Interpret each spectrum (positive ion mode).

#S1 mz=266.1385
(164.0695,999) | (266.1383,954) C14H20NO4+ precursor | (161.0581,657) | (193.0505,606) C10H9O4+ (loss of C4H11N) | (220.1335,584) C13H18NO2+ (loss of CH2O2) | (162.0553,488) C9H8NO2+ | (147.0448,478) C9H7O2+ | (165.0559,361) C9H9O3+ | (146.0591,331) | (123.0436,303) C7H7O2+ | (131.0497,296) C9H7O+ | (143.0502,293) C10H7O+ | (222.1516,281) | (149.0579,261) | (189.0915,250) C12H13O2+ (loss of C2H7NO2) | (137.0595,241) C8H9O2+ | (203.1035,233) | (115.0559,232) | (91.0570,227) | (118.0643,216) C8H8N+ | (103.0561,213) | (134.0584,173) | (178.0864,167) C10H12NO2+ (loss of C4H8O2) | (175.0391,156) | (128.0643,153) | (210.0775,150) C10H12NO4+ (loss of C4H8) | (133.0641,140) C9H9O+ | (119.0502,128) C8H7O+ | (77.0382,115) C6H5+ | (207.1017,113) C12H15O3+ (loss of C2H5NO) | (173.0594,113) C11H9O2+ (loss of C3H11NO2) | (152.0724,101) | (160.0505,99) | (148.0574,91) | (163.0698,91) | (248.1265,90)
Annotation?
The ion is C14H20NO4+. It comes off at 4.4 min.

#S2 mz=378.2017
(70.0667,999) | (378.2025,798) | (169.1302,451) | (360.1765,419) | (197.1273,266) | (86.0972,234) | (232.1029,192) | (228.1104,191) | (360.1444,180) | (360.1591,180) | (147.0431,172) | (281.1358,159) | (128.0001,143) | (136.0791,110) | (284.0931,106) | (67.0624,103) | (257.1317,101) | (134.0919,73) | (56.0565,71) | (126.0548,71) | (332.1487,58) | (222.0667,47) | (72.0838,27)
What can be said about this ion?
The ion is C19H28N3O5+. Another ion of the same compound would help confirm this. It comes off at 4.4 min.

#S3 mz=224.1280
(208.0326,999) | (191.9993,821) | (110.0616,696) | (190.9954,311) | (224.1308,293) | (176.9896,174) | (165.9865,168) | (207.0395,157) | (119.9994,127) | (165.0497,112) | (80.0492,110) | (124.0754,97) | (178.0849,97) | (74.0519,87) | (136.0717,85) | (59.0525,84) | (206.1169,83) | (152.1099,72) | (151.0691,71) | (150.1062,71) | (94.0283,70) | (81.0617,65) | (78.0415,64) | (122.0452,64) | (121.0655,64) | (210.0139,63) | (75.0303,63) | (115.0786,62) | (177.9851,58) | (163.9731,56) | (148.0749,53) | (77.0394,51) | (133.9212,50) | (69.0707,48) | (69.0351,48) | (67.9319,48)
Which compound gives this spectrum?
Ion formula probably C12H18NO3+. Much of the strong signal is not assigned to this ion. It comes off at 4.4 min.

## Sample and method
Source given for the study: vinegar
Acquired on: Agilent 5977B,  TripleTOF5600
Run details: material: commercial vinegar
Data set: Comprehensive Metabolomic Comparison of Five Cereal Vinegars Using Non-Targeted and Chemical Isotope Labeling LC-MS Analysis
